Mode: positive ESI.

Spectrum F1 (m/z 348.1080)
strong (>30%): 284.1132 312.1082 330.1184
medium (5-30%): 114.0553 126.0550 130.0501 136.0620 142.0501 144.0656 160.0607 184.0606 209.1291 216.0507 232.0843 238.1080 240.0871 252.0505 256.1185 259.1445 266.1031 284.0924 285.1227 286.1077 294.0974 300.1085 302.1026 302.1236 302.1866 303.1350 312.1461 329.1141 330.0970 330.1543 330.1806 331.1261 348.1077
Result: Ion formula probably C17H18NO7+. Observed at 1.1 min.

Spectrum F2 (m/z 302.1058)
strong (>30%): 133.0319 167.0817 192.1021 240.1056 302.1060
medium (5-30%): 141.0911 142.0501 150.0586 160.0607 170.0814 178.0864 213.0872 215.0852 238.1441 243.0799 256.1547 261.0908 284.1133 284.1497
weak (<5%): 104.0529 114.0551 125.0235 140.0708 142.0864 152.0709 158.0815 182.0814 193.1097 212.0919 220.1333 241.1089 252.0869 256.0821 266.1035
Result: Low-mass fragments fit 170.0814 C8H12NO3+, 160.0607 C6H10NO4+, 142.0501 C6H8NO3+, 141.0911 C8H13O2+. No confident formula. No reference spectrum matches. Observed at 1.1 min.

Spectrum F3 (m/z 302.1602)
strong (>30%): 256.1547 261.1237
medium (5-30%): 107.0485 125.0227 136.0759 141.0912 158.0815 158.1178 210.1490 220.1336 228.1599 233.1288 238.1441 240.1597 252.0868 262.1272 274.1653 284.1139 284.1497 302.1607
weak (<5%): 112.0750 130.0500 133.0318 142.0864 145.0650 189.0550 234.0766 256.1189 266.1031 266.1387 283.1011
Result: Ion formula probably C14H24NO6+. Observed at 1.4 min.
Fragment ions: 107.0485 C7H7O+ | 125.0227 C6H5O3+ | 136.0759 C8H10NO+ | 141.0912 C8H13O2+ | 142.0864 C7H12NO2+ | 158.0815 C7H12NO3+ | 158.1178 C8H16NO2+ | 210.1490 C12H20NO2+ (loss of C2H4O4) | 220.1336 C13H18NO2+ (loss of CH6O4) | 228.1599 C12H22NO3+ (loss of C2H2O3) | 238.1441 C13H20NO3+ (loss of CH2O2 + H2O) | 240.1597 C13H22NO3+ (loss of CH2O3) | 256.1547 C13H22NO4+ (loss of CH2O2) | 266.1387 C14H20NO4+ (loss of 2 H2O) | 274.1653 C13H24NO5+ (loss of CO) | 284.1497 C14H22NO5+ (loss of H2O) | 302.1607 C14H24NO6+ (precursor)

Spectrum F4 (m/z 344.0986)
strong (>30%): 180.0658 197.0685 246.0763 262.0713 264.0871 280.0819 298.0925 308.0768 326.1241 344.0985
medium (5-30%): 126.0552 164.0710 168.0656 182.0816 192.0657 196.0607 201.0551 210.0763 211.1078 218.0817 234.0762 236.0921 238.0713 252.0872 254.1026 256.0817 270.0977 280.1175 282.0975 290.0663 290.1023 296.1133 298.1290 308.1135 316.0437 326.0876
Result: Ion C14H18NO9+, likely [M+H]+ of C14H17NO9; structure open. Observed at 1.3 min.
Fragment ions: 164.0710 C9H10NO2+ | 168.0656 C8H10NO3+ | 180.0658 C9H10NO3+ | 182.0816 C9H12NO3+ | 192.0657 C10H10NO3+ | 196.0607 C9H10NO4+ | 197.0685 C9H11NO4+• | 201.0551 C12H9O3+ | 210.0763 C10H12NO4+ | 218.0817 C12H12NO3+ | 234.0762 C12H12NO4+ | 236.0921 C12H14NO4+ | 238.0713 C11H12NO5+ | 246.0763 C13H12NO4+ (loss of CH6O5) | 252.0872 C12H14NO5+ (loss of C2H4O4) | 254.1026 C12H16NO5+ (loss of C2H2O4) | 256.0817 C11H14NO6+ (loss of C3H4O3) | 262.0713 C13H12NO5+ (loss of CH6O4) | 264.0871 C13H14NO5+ (loss of CH4O4) | 270.0977 C12H16NO6+ (loss of C2H2O3) | 280.0819 C13H14NO6+ (loss of CH2O2 + H2O) | 282.0975 C13H16NO6+ (loss of CH2O3) | 290.0663 C14H12NO6+ (loss of 3 H2O) | 298.0925 C13H16NO7+ (loss of CH2O2) | 308.0768 C14H14NO7+ (loss of 2 H2O) | 326.0876 C14H16NO8+ (loss of H2O) | 344.0985 C14H18NO9+ (precursor)

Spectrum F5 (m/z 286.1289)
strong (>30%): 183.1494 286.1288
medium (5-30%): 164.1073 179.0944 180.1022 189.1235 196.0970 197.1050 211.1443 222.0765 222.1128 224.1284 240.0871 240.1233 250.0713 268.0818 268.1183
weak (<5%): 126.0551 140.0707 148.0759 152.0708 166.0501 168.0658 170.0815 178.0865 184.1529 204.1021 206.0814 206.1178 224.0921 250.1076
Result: Neutral losses: H2O to 268.1183, CH2O2 to 240.1233, CH2O2 + H2O to 222.1128. Low-mass fragments fit 164.1073 C10H14NO+. No confident formula. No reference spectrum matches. Observed at 1.4 min.

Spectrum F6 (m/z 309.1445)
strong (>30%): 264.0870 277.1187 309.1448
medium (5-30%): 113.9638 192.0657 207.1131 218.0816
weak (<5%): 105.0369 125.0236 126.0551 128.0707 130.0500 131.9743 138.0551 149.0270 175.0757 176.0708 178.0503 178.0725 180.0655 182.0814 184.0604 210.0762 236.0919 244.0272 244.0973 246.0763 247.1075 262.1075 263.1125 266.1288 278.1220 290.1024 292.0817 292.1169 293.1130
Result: Ion formula probably C15H21N2O5+. Observed at 1.4 min.
Fragment ions: 125.0236 C6H5O3+ | 128.0707 C6H10NO2+ | 130.0500 C5H8NO3+ | 138.0551 C7H8NO2+ | 175.0757 C11H11O2+ | 178.0503 C9H8NO3+ | 180.0655 C9H10NO3+ | 182.0814 C9H12NO3+ | 184.0604 C8H10NO4+ | 192.0657 C10H10NO3+ | 207.1131 C11H15N2O2+ | 210.0762 C10H12NO4+ (loss of C5H9NO) | 218.0816 C12H12NO3+ (loss of C3H9NO2) | 236.0919 C12H14NO4+ (loss of C3H7NO) | 244.0973 C14H14NO3+ (loss of CH7NO2) | 246.0763 C13H12NO4+ (loss of C2H9NO) | 247.1075 C13H15N2O3+ (loss of C2H6O2) | 262.1075 C14H16NO4+ (loss of CH5NO) | 264.0870 C13H14NO5+ (loss of C2H7N) | 277.1187 C14H17N2O4+ (loss of CH4O) | 309.1448 C15H21N2O5+ (precursor)

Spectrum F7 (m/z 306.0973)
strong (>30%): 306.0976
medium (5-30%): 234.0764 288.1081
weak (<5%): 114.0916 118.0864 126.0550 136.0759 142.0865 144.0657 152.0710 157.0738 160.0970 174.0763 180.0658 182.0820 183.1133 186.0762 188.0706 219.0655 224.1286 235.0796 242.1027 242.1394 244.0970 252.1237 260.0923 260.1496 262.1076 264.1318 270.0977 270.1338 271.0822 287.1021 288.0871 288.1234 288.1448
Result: Neutral losses: H2O to 288.0871, CO2 to 262.1076, CH2O2 to 260.0923. Low-mass fragments fit 174.0763 C7H12NO4+, 152.0710 C8H10NO2+, 144.0657 C6H10NO3+, 142.0865 C7H12NO2+, 136.0759 C8H10NO+, 118.0864 C5H12NO2+. No confident formula. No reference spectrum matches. Observed at 1.2 min.

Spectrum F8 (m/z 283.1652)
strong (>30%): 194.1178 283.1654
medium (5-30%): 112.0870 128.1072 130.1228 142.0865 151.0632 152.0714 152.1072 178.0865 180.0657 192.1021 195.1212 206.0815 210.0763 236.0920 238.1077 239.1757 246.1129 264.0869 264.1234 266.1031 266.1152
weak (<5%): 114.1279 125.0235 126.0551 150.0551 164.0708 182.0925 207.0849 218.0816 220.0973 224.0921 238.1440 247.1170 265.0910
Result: Neutral losses: CO2 to 239.1757, C3H9NO2 to 192.1021. Low-mass fragments fit 152.1072 C9H14NO+, 152.0714 C8H10NO2+, 142.0865 C7H12NO2+, 130.1228 C7H16NO+, 128.1072 C7H14NO+, 125.0235 C6H5O3+, 114.1279 C7H16N+, 112.0870 C5H10N3+. Tentative formulas, best first: C14H23N2O4+, score 0.49. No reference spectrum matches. Observed at 1.2 min.

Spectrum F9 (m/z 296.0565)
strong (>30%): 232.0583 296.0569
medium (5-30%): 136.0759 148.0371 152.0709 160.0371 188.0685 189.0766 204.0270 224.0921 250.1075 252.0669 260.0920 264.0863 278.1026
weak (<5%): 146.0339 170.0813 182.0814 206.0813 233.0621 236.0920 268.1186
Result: Ion C11H15NNaO5S+, likely [M+Na]+ of C11H15NO5S; structure open. Another ion of the same compound would help confirm this. Observed at 1.3 min.
Fragment ions: 136.0759 C8H10NO+ | 148.0371 C6H7NNaO2+ | 152.0709 C8H10NO2+ | 160.0371 C7H7NNaO2+ | 188.0685 C9H11NNaO2+ | 189.0766 C8H13O5+ | 204.0270 C8H7NNaO4+ (loss of C3H8OS) | 206.0813 C11H12NO3+ (loss of H3NaO2S) | 224.0921 C11H14NO4+ (loss of HNaOS) | 232.0583 C10H11NNaO4+ (loss of CH4OS) | 252.0669 C10H15NNaO3S+ (loss of CO2) | 296.0569 C11H15NNaO5S+ (precursor)

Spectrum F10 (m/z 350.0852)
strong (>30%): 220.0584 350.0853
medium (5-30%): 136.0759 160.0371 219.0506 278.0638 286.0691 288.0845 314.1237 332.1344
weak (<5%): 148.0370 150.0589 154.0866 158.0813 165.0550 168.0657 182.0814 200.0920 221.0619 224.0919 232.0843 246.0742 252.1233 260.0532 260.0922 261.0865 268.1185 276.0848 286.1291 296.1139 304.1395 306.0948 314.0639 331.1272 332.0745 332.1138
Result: Ion C14H17NNaO8+, likely [M+Na]+ of C14H17NO8; structure open. Another ion of the same compound would help confirm this. Observed at 1.2 min.
Fragment ions: 136.0759 C8H10NO+ | 148.0370 C6H7NNaO2+ | 154.0866 C8H12NO2+ | 158.0813 C7H12NO3+ | 160.0371 C7H7NNaO2+ | 165.0550 C9H9O3+ | 168.0657 C8H10NO3+ | 182.0814 C9H12NO3+ | 200.0920 C9H14NO4+ | 219.0506 C8H11O7+ | 220.0584 C9H11NNaO4+ | 224.0919 C11H14NO4+ | 246.0742 C11H13NNaO4+ | 260.0532 C11H11NNaO5+ (loss of C3H6O3) | 276.0848 C12H15NNaO5+ (loss of C2H2O3) | 278.0638 C11H13NNaO6+ (loss of C3H4O2) | 286.0691 C13H13NNaO5+ (loss of CH2O2 + H2O) | 288.0845 C13H15NNaO5+ (loss of CH2O3) | 306.0948 C13H17NNaO6+ (loss of CO2) | 332.0745 C14H15NNaO7+ (loss of H2O) | 350.0853 C14H17NNaO8+ (precursor)

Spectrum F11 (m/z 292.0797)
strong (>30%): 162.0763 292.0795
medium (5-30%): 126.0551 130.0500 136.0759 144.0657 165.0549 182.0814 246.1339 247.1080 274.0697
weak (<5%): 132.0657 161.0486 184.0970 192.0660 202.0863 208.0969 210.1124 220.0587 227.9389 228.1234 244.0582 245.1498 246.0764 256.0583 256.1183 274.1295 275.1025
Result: Ion C12H15NNaO6+, likely [M+Na]+ of C12H15NO6; structure open. Another ion of the same compound would help confirm this. Observed at 1.2 min.
Fragment ions: 130.0500 C5H8NO3+ | 132.0657 C5H10NO3+ | 136.0759 C8H10NO+ | 144.0657 C6H10NO3+ | 162.0763 C6H12NO4+ | 165.0549 C9H9O3+ | 182.0814 C9H12NO3+ | 184.0970 C9H14NO3+ | 208.0969 C11H14NO3+ (loss of CHNaO3) | 274.0697 C12H13NNaO5+ (loss of H2O) | 292.0795 C12H15NNaO6+ (precursor)

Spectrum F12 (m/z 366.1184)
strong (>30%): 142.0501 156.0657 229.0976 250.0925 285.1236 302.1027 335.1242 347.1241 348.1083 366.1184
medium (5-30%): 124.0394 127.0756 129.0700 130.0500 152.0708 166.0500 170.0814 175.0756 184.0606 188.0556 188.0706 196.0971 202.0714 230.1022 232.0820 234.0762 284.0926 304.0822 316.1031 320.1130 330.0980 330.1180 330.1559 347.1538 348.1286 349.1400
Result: Ion formula probably C17H20NO8+. Observed at 1.2 min.
Fragment ions: 124.0394 C6H6NO2+ | 127.0756 C7H11O2+ | 129.0700 C10H9+ | 130.0500 C5H8NO3+ | 142.0501 C6H8NO3+ | 152.0708 C8H10NO2+ | 156.0657 C7H10NO3+ | 166.0500 C8H8NO3+ | 170.0814 C8H12NO3+ | 175.0756 C11H11O2+ | 184.0606 C8H10NO4+ | 188.0556 C7H10NO5+ | 188.0706 C11H10NO2+ | 196.0971 C10H14NO3+ | 202.0714 C8H12NO5+ | 232.0820 C9H14NO6+ | 234.0762 C12H12NO4+ | 250.0925 C9H16NO7+ | 284.0926 C16H14NO4+ (loss of CH6O4) | 302.1027 C16H16NO5+ (loss of CH2O2 + H2O) | 304.0822 C15H14NO6+ (loss of C2H6O2) | 316.1031 C13H18NO8+ (loss of C4H2) | 320.1130 C16H18NO6+ (loss of CH2O2) | 330.0980 C17H16NO6+ (loss of 2 H2O) | 348.1083 C17H18NO7+ (loss of H2O) | 366.1184 C17H20NO8+ (precursor)

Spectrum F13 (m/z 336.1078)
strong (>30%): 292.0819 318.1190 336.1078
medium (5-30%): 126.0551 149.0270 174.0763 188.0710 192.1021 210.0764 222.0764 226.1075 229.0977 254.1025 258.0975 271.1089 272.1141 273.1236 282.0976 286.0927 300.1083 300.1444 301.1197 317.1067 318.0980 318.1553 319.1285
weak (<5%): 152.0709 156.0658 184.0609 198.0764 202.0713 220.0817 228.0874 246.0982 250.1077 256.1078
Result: Neutral losses: H2O to 318.0980, C3H2O3 to 250.1077. Low-mass fragments fit 174.0763 C7H12NO4+, 156.0658 C7H10NO3+, 152.0709 C8H10NO2+. No confident formula. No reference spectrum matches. Observed at 1.1 min.

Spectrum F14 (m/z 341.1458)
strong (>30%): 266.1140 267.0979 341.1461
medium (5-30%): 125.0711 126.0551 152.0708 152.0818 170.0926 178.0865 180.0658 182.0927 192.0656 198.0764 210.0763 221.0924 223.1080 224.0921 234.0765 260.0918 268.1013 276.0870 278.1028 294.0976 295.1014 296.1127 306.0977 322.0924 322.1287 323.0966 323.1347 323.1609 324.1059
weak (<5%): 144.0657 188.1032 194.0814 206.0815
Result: Ion formula probably C14H21N4O6+. Observed at 1.2 min.
Fragment ions: 125.0711 C6H9N2O+ | 144.0657 C6H10NO3+ | 152.0708 C8H10NO2+ | 152.0818 C7H10N3O+ | 170.0926 C7H12N3O2+ | 178.0865 C10H12NO2+ | 180.0658 C9H10NO3+ | 182.0927 C8H12N3O2+ | 188.1032 C7H14N3O3+ | 192.0656 C10H10NO3+ | 194.0814 C10H12NO3+ | 198.0764 C9H12NO4+ | 206.0815 C11H12NO3+ | 210.0763 C10H12NO4+ | 221.0924 C11H13N2O3+ | 223.1080 C11H15N2O3+ | 224.0921 C11H14NO4+ | 234.0765 C12H12NO4+ | 266.1140 C12H16N3O4+ (loss of C2H5NO2) | 267.0979 C12H15N2O5+ (loss of C2H6N2O) | 322.1287 C14H18N4O5+• | 323.1347 C14H19N4O5+ (loss of H2O) | 341.1461 C14H21N4O6+ (precursor)

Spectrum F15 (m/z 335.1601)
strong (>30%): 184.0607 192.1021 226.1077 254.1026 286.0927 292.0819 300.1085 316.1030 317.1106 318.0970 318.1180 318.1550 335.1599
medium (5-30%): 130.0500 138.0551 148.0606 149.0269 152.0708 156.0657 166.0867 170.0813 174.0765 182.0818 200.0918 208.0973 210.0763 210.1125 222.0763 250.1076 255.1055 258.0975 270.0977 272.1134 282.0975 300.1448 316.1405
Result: Ion formula probably C17H23N2O5+. Possibly formed in the source. Observed at 1.2 min.
Fragment ions: 130.0500 C5H8NO3+ | 138.0551 C7H8NO2+ | 148.0606 C5H10NO4+ | 152.0708 C8H10NO2+ | 156.0657 C7H10NO3+ | 166.0867 C9H12NO2+ | 170.0813 C8H12NO3+ | 174.0765 C7H12NO4+ | 182.0818 C9H12NO3+ | 184.0607 C8H10NO4+ | 192.1021 C11H14NO2+ | 200.0918 C9H14NO4+ | 208.0973 C11H14NO3+ | 210.0763 C10H12NO4+ | 210.1125 C11H16NO3+ | 222.0763 C11H12NO4+ | 226.1077 C11H16NO4+ | 250.1076 C13H16NO4+ (loss of C4H7NO) | 254.1026 C12H16NO5+ (loss of C5H7N) | 335.1599 C17H23N2O5+ (precursor)

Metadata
Sample origin: Herbiconiux sp. YR403
Mass spectrometer: Q Exactive
Run details: method: C18 reverse phase, positive mode, Q Exactive; extract: methanol-water (1:1); material: culture supernatant; strain: Herbiconiux sp. YR403; medium: R2A
Data set: Populus trees 153 microbial isolates
